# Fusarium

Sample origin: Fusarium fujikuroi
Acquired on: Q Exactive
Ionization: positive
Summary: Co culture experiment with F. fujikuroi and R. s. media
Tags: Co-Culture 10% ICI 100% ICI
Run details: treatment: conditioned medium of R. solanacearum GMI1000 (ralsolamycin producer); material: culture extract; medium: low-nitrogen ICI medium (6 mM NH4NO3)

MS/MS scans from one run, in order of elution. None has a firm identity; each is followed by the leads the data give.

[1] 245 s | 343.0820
73.066 3
86.097 6
101.060 7
111.045 3
121.065 3
165.091 2
181.086 3
217.050 8 C12H9O4+
259.060 100 C14H11O5+ (loss of C4H4O2)
260.064 16
261.076 18 C14H13O5+ (loss of C4H2O2)
283.060 3
285.040 4 C15H9O6+ (loss of C3H6O)
301.071 9 C16H13O6+ (loss of C2H2O)
325.070 6
327.099 2
341.120 2
343.082 11 C18H15O7+ precursor
Annotation: Ion formula probably C18H15O7+. Estimated probability 0.62.
Ranked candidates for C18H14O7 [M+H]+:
- CC(=O)c1c(Cc2cc(O)cc(=O)o2)cc2cc(O)cc(O)c2c1O, p=17%
- CC(=O)Cc1cc(=O)c2c(Cc3cc(O)cc(=O)o3)cc(O)cc2o1 (in silico), p=3%
- something else, p=80%

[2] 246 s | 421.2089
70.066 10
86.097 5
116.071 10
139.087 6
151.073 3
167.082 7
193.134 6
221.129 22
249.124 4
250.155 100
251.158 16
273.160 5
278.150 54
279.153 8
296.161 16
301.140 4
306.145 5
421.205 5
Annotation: Fragments with one fitting formula: 116.071 C5H10NO2+, 86.097 C5H12N+, 70.066 C4H8N+. No formula scored well. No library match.

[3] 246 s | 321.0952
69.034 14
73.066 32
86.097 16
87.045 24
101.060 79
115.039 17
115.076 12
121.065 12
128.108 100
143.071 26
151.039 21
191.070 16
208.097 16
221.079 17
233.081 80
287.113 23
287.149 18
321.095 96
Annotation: Fragments with one fitting formula: 128.108 C7H14NO+, 115.076 C6H11O2+, 115.039 C5H7O3+, 101.060 C5H9O2+, 87.045 C4H7O2+, 86.097 C5H12N+, 73.066 C4H9O+, 69.034 C4H5O+. Tentative formulas, best first: C10H18N4O6P+ (score 0.12, explains 87%). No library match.

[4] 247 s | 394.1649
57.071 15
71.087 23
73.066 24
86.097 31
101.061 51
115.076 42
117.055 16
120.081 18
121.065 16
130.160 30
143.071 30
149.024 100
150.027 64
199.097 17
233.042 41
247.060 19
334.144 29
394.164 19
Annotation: Mass differences fit C2H4O2 to 334.144. Fragments with one fitting formula: 130.160 C8H20N+, 120.081 C8H10N+, 117.055 C5H9O3+, 115.076 C6H11O2+, 101.061 C5H9O2+, 86.097 C5H12N+, 73.066 C4H9O+, 71.087 C5H11+, 57.071 C4H9+. No formula scored well. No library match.

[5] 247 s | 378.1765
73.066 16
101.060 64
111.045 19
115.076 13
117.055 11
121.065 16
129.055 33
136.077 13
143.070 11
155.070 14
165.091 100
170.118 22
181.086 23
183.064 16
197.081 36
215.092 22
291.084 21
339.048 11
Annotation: Tentative formulas, best first: C16H28NO9+ (score 0.61, explains 87%). Assuming C16H28NO9+: assigned ions: 215.092 C10H15O5+, 197.081 C10H13O4+, 181.086 C10H13O3+, 170.118 C9H16NO2+, 165.091 C10H13O2+, 155.070 C8H11O3+, 143.070 C7H11O3+, 129.055 C6H9O3+, 117.055 C5H9O3+, 115.076 C6H11O2+, 111.045 C6H7O2+, 101.060 C5H9O2+, 73.066 C4H9O+. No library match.

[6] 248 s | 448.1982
101.061 10 C5H9O2+
107.050 8 C7H7O+
170.045 14 C7H8NO4+
199.112 12 C14H15O+
209.097 15 C15H13O+
227.107 39 C15H15O2+
255.102 100 C16H15O3+
256.105 24
259.134 8 C16H19O3+
287.128 40 C17H19O4+
288.132 10
334.144 8 C21H20NO3+
352.155 15 C21H22NO4+ (loss of C2H8O4)
362.139 11 C22H20NO4+ (loss of CH10O4)
363.124 9 C22H19O5+ (loss of CH11NO3)
380.150 28 C22H22NO5+ (loss of CH8O3)
384.180 12 C22H26NO5+ (loss of CH2O2 + H2O)
398.161 8 C22H24NO6+ (loss of CH6O2)
Annotation: Ion C23H30NO8+, likely [M+H]+ of C23H29NO8; structure open. A better scan would help confirm this. Estimated probability 0.70.

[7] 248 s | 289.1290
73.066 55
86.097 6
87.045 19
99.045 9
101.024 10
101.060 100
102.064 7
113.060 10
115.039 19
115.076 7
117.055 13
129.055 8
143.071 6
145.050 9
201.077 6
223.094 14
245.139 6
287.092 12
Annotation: Tentative formulas, best first: C13H21O7+ (score 0.68, explains 80%); C14H17N4O3+ (score 0.32, explains 75%). If right, neutral C13H20O7, [M+H]+. Assuming C13H21O7+: assigned ions: 245.139 C12H21O5+, 201.077 C9H13O5+, 145.050 C6H9O4+, 143.071 C7H11O3+, 129.055 C6H9O3+, 117.055 C5H9O3+, 115.076 C6H11O2+, 115.039 C5H7O3+, 113.060 C6H9O2+, 101.060 C5H9O2+, 101.024 C4H5O3+, 99.045 C5H7O2+, 87.045 C4H7O2+, 73.066 C4H9O+. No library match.

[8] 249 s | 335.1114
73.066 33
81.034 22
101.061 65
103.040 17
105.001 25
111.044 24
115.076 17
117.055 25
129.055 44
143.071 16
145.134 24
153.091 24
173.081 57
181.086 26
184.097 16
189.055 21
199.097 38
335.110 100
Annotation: Mass differences fit C6H10O4 to 189.055. Fragments with one fitting formula: 145.134 C7H17N2O+, 129.055 C6H9O3+, 117.055 C5H9O3+, 115.076 C6H11O2+, 111.044 C6H7O2+, 103.040 C4H7O3+, 101.061 C5H9O2+, 81.034 C5H5O+, 73.066 C4H9O+. No formula scored well. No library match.

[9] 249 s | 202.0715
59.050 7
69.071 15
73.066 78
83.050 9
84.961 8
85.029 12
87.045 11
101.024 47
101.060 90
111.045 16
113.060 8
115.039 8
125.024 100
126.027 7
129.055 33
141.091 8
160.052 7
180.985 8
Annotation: Tentative formulas, best first: C8H12NO5+ (score 0.59, explains 78%). Assuming C8H12NO5+: fragment formulas: 129.055 C6H9O3+, 125.024 C6H5O3+, 115.039 C5H7O3+, 113.060 C6H9O2+, 111.045 C6H7O2+, 101.060 C5H9O2+, 101.024 C4H5O3+, 87.045 C4H7O2+, 85.029 C4H5O2+, 83.050 C5H7O+, 73.066 C4H9O+, 69.071 C5H9+, 59.050 C3H7O+. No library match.

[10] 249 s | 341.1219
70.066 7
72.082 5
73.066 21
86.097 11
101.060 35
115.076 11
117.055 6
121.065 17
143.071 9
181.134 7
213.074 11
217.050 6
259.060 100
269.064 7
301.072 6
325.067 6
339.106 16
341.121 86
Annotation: Fragments with one fitting formula: 117.055 C5H9O3+, 115.076 C6H11O2+, 101.060 C5H9O2+, 86.097 C5H12N+, 73.066 C4H9O+, 72.082 C4H10N+. No formula scored well. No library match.

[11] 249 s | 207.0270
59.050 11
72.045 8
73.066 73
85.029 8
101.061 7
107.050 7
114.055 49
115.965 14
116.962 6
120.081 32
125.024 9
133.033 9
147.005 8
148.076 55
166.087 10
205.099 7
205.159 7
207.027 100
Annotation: Mass differences fit C2H4O2 to 147.005, C3H9NO2 to 115.965. Fragments with one fitting formula: 125.024 C6H5O3+, 107.050 C7H7O+, 85.029 C4H5O2+, 72.045 C3H6NO+. No formula scored well. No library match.

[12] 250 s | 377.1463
73.066 6 C4H9O+
101.061 16 C5H9O2+
111.044 7 C6H7O2+
117.055 5 C5H9O3+
120.081 5 C8H10N+
121.065 12
125.024 5 C6H5O3+
129.055 10 C6H9O3+
183.064 5
197.081 8 C10H13O4+
215.091 6 C10H15O5+
243.087 7 C11H15O6+
244.096 21
256.095 8
257.103 100
258.107 15
282.088 7 C15H12N3O3+ (loss of C2H9NO3)
360.119 9 C17H18N3O6+ (loss of NH3)
Annotation: Ion formula probably C17H21N4O6+. The call may need more than this one scan. Estimated probability 0.60.
Ranked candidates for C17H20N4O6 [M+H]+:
- Riboflavin, Cc1cc2nc3c(=O)[nH]c(=O)nc-3n(CC(O)C(O)C(O)CO)c2cc1C, p=30%
- something else, p=70%

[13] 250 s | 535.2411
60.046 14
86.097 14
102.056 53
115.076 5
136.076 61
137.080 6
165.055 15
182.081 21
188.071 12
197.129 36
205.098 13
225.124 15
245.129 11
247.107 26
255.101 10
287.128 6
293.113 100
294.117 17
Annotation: Fragments with one fitting formula: 136.076 C8H10NO+, 115.076 C6H11O2+, 102.056 C4H8NO2+, 86.097 C5H12N+. No formula scored well. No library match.

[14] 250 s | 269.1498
68.050 33 C4H6N+
70.066 16 C4H8N+
86.097 77 C5H12N+
113.071 45 C5H9N2O+
115.076 13
125.024 12 C6H5O3+
136.062 12
139.076 20 C8H11O2+
144.102 11 C7H14NO2+
153.139 23 C9H17N2+
157.048 12
181.086 21 C10H13O3+ (loss of C3H8N2O)
181.134 100 C10H17N2O+ (loss of C3H4O3)
182.138 12
199.058 19
209.129 15 C11H17N2O2+ (loss of C2H4O2)
227.139 30 C11H19N2O3+ (loss of C2H2O)
269.151 20 C13H21N2O4+ precursor
Annotation: Ion C13H21N2O4+, likely [M+H]+ of C13H20N2O4; structure open. Estimated probability 0.75.

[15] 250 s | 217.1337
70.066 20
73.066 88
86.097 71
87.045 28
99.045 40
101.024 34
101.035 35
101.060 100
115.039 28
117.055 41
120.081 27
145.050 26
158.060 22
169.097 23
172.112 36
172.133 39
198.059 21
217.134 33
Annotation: Ion formula probably C13H17N2O+. Possibly formed in the source. Much of the strong signal is not assigned to this ion.

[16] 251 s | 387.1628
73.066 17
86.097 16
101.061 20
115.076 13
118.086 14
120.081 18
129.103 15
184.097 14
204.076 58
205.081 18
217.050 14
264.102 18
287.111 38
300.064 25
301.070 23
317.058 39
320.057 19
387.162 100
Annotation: Fragments with one fitting formula: 129.103 C6H13N2O+, 120.081 C8H10N+, 118.086 C5H12NO2+, 115.076 C6H11O2+, 101.061 C5H9O2+, 86.097 C5H12N+, 73.066 C4H9O+. No formula scored well. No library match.

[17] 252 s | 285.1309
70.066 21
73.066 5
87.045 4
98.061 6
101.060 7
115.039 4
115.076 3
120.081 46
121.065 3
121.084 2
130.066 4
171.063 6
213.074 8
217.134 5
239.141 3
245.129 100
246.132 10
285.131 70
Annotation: Fragments with one fitting formula: 120.081 C8H10N+, 101.060 C5H9O2+, 70.066 C4H8N+. No formula scored well. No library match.

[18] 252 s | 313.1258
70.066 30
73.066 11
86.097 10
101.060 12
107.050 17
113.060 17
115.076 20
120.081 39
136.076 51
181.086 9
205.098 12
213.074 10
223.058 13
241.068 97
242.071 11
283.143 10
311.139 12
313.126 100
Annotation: Fragments with one fitting formula: 136.076 C8H10NO+, 120.081 C8H10N+, 115.076 C6H11O2+, 113.060 C6H9O2+, 107.050 C7H7O+, 101.060 C5H9O2+, 86.097 C5H12N+, 73.066 C4H9O+, 70.066 C4H8N+. No formula scored well. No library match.

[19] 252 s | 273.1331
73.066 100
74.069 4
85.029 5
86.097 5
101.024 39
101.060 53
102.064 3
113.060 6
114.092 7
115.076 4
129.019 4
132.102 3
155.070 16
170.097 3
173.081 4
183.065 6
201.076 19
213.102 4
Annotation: Tentative formulas, best first: C13H21O6+ (score 0.82, explains 74%). If right, neutral C13H20O6, [M+H]+. Assuming C13H21O6+: main product ions: 201.076 C9H13O5+, 183.065 C9H11O4+, 173.081 C8H13O4+, 155.070 C8H11O3+, 113.060 C6H9O2+, 101.060 C5H9O2+, 101.024 C4H5O3+, 85.029 C4H5O2+, 73.066 C4H9O+. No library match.

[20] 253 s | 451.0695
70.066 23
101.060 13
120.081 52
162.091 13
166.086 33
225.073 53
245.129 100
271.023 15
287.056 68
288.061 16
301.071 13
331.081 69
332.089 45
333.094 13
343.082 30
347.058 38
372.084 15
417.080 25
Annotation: Likely metal adduct ion. Estimated probability 0.53.

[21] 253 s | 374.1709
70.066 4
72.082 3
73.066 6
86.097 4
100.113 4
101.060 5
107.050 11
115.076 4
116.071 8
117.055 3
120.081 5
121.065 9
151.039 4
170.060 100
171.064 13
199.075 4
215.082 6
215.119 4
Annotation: Tentative formulas, best first: C19H24N3O5+ (score 0.69, explains 97%). If right, neutral C19H23N3O5, [M+H]+. Assuming C19H24N3O5+: main product ions: 215.082 C12H11N2O2+, 170.060 C11H8NO+, 151.039 C8H7O3+, 120.081 C8H10N+, 116.071 C5H10NO2+, 107.050 C7H7O+, 101.060 C5H9O2+, 100.113 C6H14N+, 86.097 C5H12N+, 73.066 C4H9O+. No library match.

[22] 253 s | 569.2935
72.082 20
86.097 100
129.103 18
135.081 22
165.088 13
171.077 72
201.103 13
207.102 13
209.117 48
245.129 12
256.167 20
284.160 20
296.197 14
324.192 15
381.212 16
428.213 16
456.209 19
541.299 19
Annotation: Mass differences fit CO to 541.299. Fragments with one fitting formula: 171.077 C7H11N2O3+, 129.103 C6H13N2O+, 86.097 C5H12N+, 72.082 C4H10N+. No formula scored well. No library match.

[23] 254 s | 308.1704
73.066 100 C4H9O+
86.061 23
101.024 30 C4H5O3+
101.060 82 C5H9O2+
102.064 6
113.060 6 C6H9O2+
115.076 7 C6H11O2+
121.065 13
129.019 12 C5H5O4+
139.039 7 C7H7O3+
143.071 7 C7H11O3+
155.070 9 C8H11O3+
173.081 19 C8H13O4+
183.066 14
201.076 53
202.079 7
273.133 78 C13H21O6+ (loss of H2O + NH3)
274.137 12
Annotation: Ion formula probably C13H26NO7+. Estimated probability 0.65.

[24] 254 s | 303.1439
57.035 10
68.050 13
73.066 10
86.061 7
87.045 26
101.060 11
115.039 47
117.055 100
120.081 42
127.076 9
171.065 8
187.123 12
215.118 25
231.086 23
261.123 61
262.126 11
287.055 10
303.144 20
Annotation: Fragments with one fitting formula: 127.076 C7H11O2+, 120.081 C8H10N+, 117.055 C5H9O3+, 115.039 C5H7O3+, 101.060 C5H9O2+, 87.045 C4H7O2+, 86.061 C4H8NO+, 73.066 C4H9O+, 68.050 C4H6N+. No formula scored well. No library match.

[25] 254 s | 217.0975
72.045 28 C3H6NO+
73.066 8 C4H9O+
86.097 4
100.040 100 C4H6NO2+
101.024 4
101.043 5
101.060 9 C5H9O2+
117.055 4
118.066 30 C8H8N+ (loss of C4H5NO2)
130.066 9 C9H8N+ (loss of C3H5NO2)
157.076 17 C10H9N2+ (loss of C2H4O2)
158.060 20 C10H8NO+ (loss of C2H5NO)
171.092 7 C11H11N2+ (loss of CH2O2)
172.097 5
175.087 75 C10H11N2O+ (loss of C2H2O)
176.091 9
199.086 5 C12H11N2O+ (loss of H2O)
217.099 5 C12H13N2O2+ precursor
Annotation: Tentatively N-Acetyl-beta-oxotryptamine, CC(=O)NCC(=O)c1c[nH]c2ccccc12 (C12H12N2O2, [M+H]+). Class: Indoles and derivatives. Estimated probability 0.57.
Ranked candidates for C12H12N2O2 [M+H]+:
- N-Acetyl-beta-oxotryptamine, CC(=O)NCC(=O)c1c[nH]c2ccccc12, p=57%
- something else, p=43%
